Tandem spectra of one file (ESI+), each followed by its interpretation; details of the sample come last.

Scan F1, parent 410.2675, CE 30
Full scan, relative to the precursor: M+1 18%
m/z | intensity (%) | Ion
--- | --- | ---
155.011 | 100 | C3H8O5P+
393.242 | 27 | 
95.086 | 16 | C7H11+
57.070 | 15 | C4H9+
239.238 | 13 | C16H31O+
98.984 | 11 | H4O4P+
71.086 | 10 | C5H11+
85.101 | 9 | C6H13+
83.085 | 5 | C6H11+
81.070 | 4 | C6H9+
109.101 | 4 | 
Annotation: [M+NH4]+ of C19H37O6P; probably CPA(16:0/0:0), CCCCCCCCCCCCCCCC(=O)OCC1COP(=O)(O)O1 or a near isomer. tR 2.7 min.
Structure candidates for C19H37O6P [M+NH4]+, most likely first: CPA(16:0/0:0), CCCCCCCCCCCCCCCC(=O)OCC1COP(=O)(O)O1: 0.70; not listed: 0.30

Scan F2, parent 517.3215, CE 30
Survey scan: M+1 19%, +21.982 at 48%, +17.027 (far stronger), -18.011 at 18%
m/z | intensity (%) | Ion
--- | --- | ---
463.289 | 100 | C27H43O4S+ loss of 3 H2O
365.322 | 23 | 
383.330 | 21 | 
481.300 | 15 | C27H45O5S+ loss of 2 H2O
401.344 | 9 | 
213.165 | 9 | C16H21+
304.171 | 5 | 
255.210 | 5 | 
81.070 | 4 | 
159.118 | 3 | 
215.181 | 3 | 
119.086 | 3 | 
227.181 | 3 | 
147.118 | 3 | 
145.102 | 3 | 
Annotation: Likely formula C27H48O7S ([M+H]+, ion C27H49O7S+). tR 3.0 min.
Structure candidates for C27H48O7S [M+H]+, most likely first: CC(CCCC(C)C1CCC2C3C(O)CC4CC(O)CCC4(C)C3CC(O)C12C)COS(=O)(=O)O (in silico): 0.13; not listed: 0.87

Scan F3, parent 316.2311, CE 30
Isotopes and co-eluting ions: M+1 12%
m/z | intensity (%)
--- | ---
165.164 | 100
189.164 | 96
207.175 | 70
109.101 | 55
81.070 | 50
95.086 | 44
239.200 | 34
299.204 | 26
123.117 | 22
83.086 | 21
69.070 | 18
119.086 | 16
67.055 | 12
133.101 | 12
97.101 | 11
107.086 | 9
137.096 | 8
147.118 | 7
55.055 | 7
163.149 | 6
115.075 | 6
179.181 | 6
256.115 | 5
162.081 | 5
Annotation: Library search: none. Formula candidates: C17H34NO2S+, score 0.45. Losses from the precursor: NH3 to 299.204. By mass alone: 165.164 C12H21+, 123.117 C9H15+, 115.075 C6H11O2+, 109.101 C8H13+, 107.086 C8H11+, 97.101 C7H13+, 95.086 C7H11+, 83.086 C6H11+, 81.070 C6H9+, 69.070 C5H9+, 67.055 C5H7+, 55.055 C4H7+. tR 3.0 min.

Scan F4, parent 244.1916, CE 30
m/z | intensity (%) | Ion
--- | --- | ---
229.111 | 100 | 
226.181 | 59 | C13H24NO2+ loss of H2O
163.148 | 29 | C12H19+ loss of CH7NO3
181.159 | 28 | C12H21O+ loss of CH5NO2
83.085 | 26 | C6H11+
95.086 | 10 | C7H11+
214.087 | 10 | 
81.070 | 10 | C6H9+
186.110 | 6 | 
97.101 | 6 | C7H13+
224.829 | 6 | 
126.937 | 6 | 
Annotation: Ion formula probably C13H26NO3+. The spectrum may be mixed. tR 3.1 min.
Structure candidates for C13H25NO3 [M+H]+, most likely first: 12-formamidododecanoic acid, O=CNCCCCCCCCCCCC(=O)O: 0.09; N-Undecanoylglycine, CCCCCCCCCCC(=O)NCC(=O)O: 0.03; not listed: 0.88

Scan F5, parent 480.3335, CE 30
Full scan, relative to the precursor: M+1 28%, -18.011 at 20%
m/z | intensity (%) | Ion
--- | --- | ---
409.275 | 100 | C27H37O3+ loss of H9NO3
427.285 | 30 | C27H39O4+ loss of 2 H2O + NH3
159.117 | 6 | C12H15+
391.267 | 5 | 
199.149 | 5 | C15H19+
299.165 | 4 | 
145.102 | 4 | C11H13+
225.122 | 3 | 
Annotation: Likely formula C27H42O6 ([M+NH4]+, ion C27H46NO6+). tR 3.1 min.

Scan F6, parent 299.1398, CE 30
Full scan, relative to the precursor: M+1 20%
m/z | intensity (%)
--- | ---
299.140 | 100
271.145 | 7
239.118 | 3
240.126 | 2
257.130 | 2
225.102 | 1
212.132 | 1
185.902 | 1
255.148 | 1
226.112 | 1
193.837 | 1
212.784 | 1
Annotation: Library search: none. Formula candidates: C17H19N2O3+, score 0.93. The first would be C17H18N2O3 as [M+H]+. Assuming C17H19N2O3+: fragment formulas: 271.145 C16H19N2O2+, 257.130 C15H17N2O2+, 239.118 C15H15N2O+, 225.102 C14H13N2O+. Losses from the precursor: CO to 271.145, C2H2O to 257.130, C2H4O2 to 239.118. tR 3.2 min.

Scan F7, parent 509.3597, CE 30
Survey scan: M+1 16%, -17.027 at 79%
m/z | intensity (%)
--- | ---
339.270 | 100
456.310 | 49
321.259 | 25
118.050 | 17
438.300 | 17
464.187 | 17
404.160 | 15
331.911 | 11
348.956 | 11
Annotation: Ion formula probably C28H49N2O6+. Some main peaks are unassigned, so the spectrum may be mixed. tR 3.3 min.

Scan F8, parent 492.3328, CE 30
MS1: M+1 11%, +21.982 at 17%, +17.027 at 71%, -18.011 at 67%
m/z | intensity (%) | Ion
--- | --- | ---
339.270 | 100 | C24H35O+
118.050 | 30 | 
438.299 | 27 | C25H42O6+•
321.258 | 27 | 
330.179 | 6 | 
264.124 | 6 | C14H18NO4+
456.311 | 6 | C28H42NO4+ loss of 2 H2O
451.356 | 5 | 
122.018 | 5 | 
82.108 | 5 | 
178.792 | 5 | 
Annotation: Ion formula probably C28H46NO6+. tR 3.3 min.

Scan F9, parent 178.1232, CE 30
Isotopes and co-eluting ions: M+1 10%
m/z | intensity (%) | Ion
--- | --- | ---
178.123 | 100 | C11H16NO+ (precursor)
120.080 | 3 | C8H10N+ loss of C3H6O
88.022 | 2 | 
53.916 | 2 | 
107.073 | 1 | C7H9N+•
Annotation: Likely formula C11H15NO ([M+H]+, ion C11H16NO+). tR 3.4 min.
Structure candidates for C11H15NO [M+H]+, most likely first: 1-(3-ethyl-6,7-dihydro-5H-pyrrolizin-1-yl)ethanone, CCc1cc(C(C)=O)c2n1CCC2: 0.24; not listed: 0.76

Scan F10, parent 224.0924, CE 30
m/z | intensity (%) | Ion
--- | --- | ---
206.082 | 100 | C11H12NO3+ loss of H2O
146.060 | 55 | C9H8NO+ loss of C2H6O3
224.092 | 27 | C11H14NO4+ (precursor)
200.973 | 18 | 
177.957 | 14 | 
178.086 | 14 | C10H12NO2+ loss of CH2O2
128.046 | 13 | 
199.123 | 8 | 
155.975 | 6 | 
156.983 | 5 | 
122.060 | 4 | 
85.028 | 3 | 
160.076 | 3 | 
Annotation: Likely formula C11H13NO4 ([M+H]+, ion C11H14NO4+). tR 3.5 min.

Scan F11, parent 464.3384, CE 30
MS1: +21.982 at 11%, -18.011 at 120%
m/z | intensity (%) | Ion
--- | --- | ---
428.317 | 100 | C27H42NO3+ loss of 2 H2O
90.055 | 43 | C3H8NO2+
339.269 | 29 | C24H35O+
404.162 | 18 | 
321.259 | 18 | C24H33+
366.325 | 17 | 
419.185 | 10 | 
172.098 | 9 | C8H14NO3+
201.164 | 9 | C15H21+
384.338 | 8 | 
81.070 | 7 | C6H9+
215.180 | 6 | C16H23+
135.118 | 6 | C10H15+
147.117 | 5 | C11H15+
197.067 | 5 | 
357.066 | 5 | 
345.813 | 5 | 
107.086 | 5 | C8H11+
120.886 | 4 | 
234.079 | 4 | 
62.891 | 4 | 
65.938 | 4 | 
Annotation: Tentatively Alanine conjugated chenodeoxycholic acid, CC(NC(=O)CCC(C)C1CCC2C3C(O)CC4CC(O)CCC4(C)C3CCC12C)C(=O)O or a related isomer (C27H45NO5, [M+H]+). tR 3.5 min.

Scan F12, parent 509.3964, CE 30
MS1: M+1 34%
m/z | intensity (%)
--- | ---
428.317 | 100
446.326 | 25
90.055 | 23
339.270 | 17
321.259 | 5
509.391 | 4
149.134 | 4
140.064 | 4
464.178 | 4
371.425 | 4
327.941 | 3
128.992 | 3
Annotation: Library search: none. Formula candidates: C29H53N2O5+, score 0.32. By mass alone: 90.055 C3H8NO2+. tR 3.6 min.

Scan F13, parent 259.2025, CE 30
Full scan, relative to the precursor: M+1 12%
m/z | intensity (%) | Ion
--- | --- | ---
86.097 | 100 | C5H12N+
146.118 | 30 | C7H16NO2+
259.202 | 7 | C13H27N2O3+ (precursor)
Annotation: Tentatively Leu-leu-ome, COC(=O)C(CC(C)C)NC(=O)C(N)CC(C)C or a related isomer (C13H26N2O3, [M+H]+). Class: Carboxylic acids and derivatives. tR 3.6 min.
Structure candidates for C13H26N2O3 [M+H]+, most likely first: Leu-leu-ome, COC(=O)C(CC(C)C)NC(=O)C(N)CC(C)C: 0.52; not listed: 0.48

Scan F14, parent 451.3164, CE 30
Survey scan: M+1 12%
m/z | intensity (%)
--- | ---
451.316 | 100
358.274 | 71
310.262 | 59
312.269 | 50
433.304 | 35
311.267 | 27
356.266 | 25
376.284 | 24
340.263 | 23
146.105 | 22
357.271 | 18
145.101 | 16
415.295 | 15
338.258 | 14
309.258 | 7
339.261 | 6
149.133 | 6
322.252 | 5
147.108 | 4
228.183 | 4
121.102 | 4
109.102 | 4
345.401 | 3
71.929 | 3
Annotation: Ion formula probably C25H43N2O5+. Another ion of the same compound would help confirm this. tR 3.9 min.

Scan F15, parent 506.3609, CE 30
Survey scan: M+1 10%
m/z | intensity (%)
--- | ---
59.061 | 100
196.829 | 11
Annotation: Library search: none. Formula candidates: C28H48N3O5+, score 0.09. By mass alone: 59.061 C2H7N2+. tR 3.9 min.

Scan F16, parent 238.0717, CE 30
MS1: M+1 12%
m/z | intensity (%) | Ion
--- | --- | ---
142.050 | 100 | C6H8NO3+ loss of C5H4O2
114.055 | 40 | C5H8NO2+
164.071 | 18 | C9H10NO2+ loss of C2H2O3
238.071 | 13 | C11H12NO5+ (precursor)
84.045 | 12 | C4H6NO+
192.066 | 8 | C10H10NO3+ loss of CH2O2
170.045 | 7 | C7H8NO4+ loss of C4H4O
81.033 | 3 | 
Annotation: Tentatively O=C(CN1C(=O)CCC1C(=O)O)c1ccco1 (C11H11NO5, [M+H]+). Class: Carboxylic acids and derivatives. tR 4.1 min.
Structure candidates for C11H11NO5 [M+H]+, most likely first: O=C(CN1C(=O)CCC1C(=O)O)c1ccco1: 0.69; not listed: 0.31

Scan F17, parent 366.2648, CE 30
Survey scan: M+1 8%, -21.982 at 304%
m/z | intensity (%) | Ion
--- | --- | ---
85.029 | 100 | C4H5O2+
366.265 | 100 | C21H36NO4+ (precursor)
60.081 | 24 | C3H10N+
67.054 | 5 | C5H7+
109.102 | 4 | C8H13+
95.086 | 4 | 
163.149 | 4 | 
93.070 | 4 | 
121.102 | 4 | 
81.070 | 4 | 
162.056 | 3 | 
Annotation: Tentatively the lipid CAR 14:3 (C21H35NO4, [M+H]+). tR 4.2 min.

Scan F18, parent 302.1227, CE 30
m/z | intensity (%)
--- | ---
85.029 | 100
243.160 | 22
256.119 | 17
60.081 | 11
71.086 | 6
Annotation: Likely formula C16H16N2O4 ([M+H]+, ion C16H17N2O4+). The selected precursor is its M+1 isotope peak. The spectrum may be mixed. tR 4.4 min.

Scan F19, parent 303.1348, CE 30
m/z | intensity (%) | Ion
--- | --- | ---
257.129 | 100 | C15H17N2O2+ loss of CH2O2
85.029 | 76 | C4H5O2+
303.136 | 32 | C16H19N2O4+ (precursor)
86.032 | 25 | 
285.124 | 19 | C16H17N2O3+ loss of H2O
244.163 | 15 | 
229.134 | 14 | C14H17N2O+ loss of C2H2O3
243.114 | 9 | C14H15N2O2+ loss of C2H4O2
60.081 | 6 | C3H10N+
259.144 | 5 | C15H19N2O2+ loss of CO2
71.086 | 5 | C5H11+
180.102 | 4 | C10H14NO2+
196.930 | 4 | 
Annotation: Likely formula C16H18N2O4 ([M+H]+, ion C16H19N2O4+). The spectrum may be mixed. tR 4.4 min.
Structure candidates for C16H18N2O4 [M+H]+, most likely first: C=CC1=C(C)C(=CC2=C(C)C(CCC(=O)O)C(=O)N2)NC1=O: 0.11; not listed: 0.89

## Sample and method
Organism: Homo sapiens
Instrument: Thermo Q Exactive Plus Orbitrap
Study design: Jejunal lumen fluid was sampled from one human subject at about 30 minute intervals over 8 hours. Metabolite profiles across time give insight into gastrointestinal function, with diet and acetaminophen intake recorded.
Run details: time: time point 12; method: HILIC, positive mode; material: jejunum lumen supernatant; factor: Time point 12
Study: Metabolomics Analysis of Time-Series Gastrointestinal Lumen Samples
